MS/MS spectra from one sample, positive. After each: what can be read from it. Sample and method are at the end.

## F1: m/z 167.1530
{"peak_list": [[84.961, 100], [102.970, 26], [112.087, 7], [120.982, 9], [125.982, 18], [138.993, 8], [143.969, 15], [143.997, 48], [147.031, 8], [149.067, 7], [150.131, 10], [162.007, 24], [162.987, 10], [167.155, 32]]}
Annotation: Likely inorganic or metal-containing ion. This scan alone may not settle the call. Confidence 0.72. Retention time: 1.9 min.

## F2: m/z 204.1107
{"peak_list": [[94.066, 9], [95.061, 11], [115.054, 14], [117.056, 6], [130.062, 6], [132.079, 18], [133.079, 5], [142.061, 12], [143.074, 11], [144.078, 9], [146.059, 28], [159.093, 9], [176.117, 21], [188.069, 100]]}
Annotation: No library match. Formula: undetermined. Low-mass fragments fit 95.061 C5H7N2+. Retention time: 0.9 min.

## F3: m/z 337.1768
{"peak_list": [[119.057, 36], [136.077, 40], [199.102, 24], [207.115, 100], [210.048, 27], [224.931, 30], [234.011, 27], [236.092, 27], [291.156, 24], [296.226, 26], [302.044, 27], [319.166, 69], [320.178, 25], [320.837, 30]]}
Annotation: Best ion formula, uncertain: C20H26NaO3+. This ion alone may not settle the call. Retention time: 2.0 min.

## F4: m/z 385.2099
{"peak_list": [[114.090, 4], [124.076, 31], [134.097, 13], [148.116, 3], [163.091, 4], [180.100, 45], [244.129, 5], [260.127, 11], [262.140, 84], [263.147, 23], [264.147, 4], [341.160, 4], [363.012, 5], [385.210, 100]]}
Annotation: Best ion formula, uncertain: C22H29N2O4+. This scan alone may not settle the call. Retention time: 2.2 min.

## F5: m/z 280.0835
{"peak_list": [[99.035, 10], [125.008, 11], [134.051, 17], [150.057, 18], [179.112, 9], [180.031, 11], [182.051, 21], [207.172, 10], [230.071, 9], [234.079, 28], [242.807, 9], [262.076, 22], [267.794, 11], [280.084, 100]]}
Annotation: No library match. Formula: undetermined. Retention time: 2.9 min.

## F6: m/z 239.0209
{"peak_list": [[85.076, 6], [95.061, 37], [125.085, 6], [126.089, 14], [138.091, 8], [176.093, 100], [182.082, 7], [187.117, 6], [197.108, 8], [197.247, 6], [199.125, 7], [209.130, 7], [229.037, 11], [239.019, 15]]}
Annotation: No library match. Formula: undetermined. Low-mass fragments fit 95.061 C5H7N2+. Retention time: 2.7 min.

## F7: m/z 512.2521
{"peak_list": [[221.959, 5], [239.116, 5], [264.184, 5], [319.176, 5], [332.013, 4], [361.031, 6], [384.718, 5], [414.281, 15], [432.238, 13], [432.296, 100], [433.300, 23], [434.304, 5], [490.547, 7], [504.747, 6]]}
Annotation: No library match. Tentative formulas, best first: C22H42NO10S+ 0.08. Precursor loses SO3 to 432.296. Retention time: 2.6 min.

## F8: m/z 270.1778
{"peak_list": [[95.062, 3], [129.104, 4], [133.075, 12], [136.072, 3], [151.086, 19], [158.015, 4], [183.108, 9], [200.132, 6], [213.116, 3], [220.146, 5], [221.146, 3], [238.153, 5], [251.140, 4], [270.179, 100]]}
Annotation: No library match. Formula: undetermined. Retention time: 0.6 min.

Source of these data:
Sample origin: Homo sapiens
Instrument: impact
Sample metadata: time: day 0; extract: ethanol-water (9:1); clinical group: healthy; method: C18 reverse phase, ESI positive, Maxis Impact HD; material: feces
Project: Malawi Legume Study
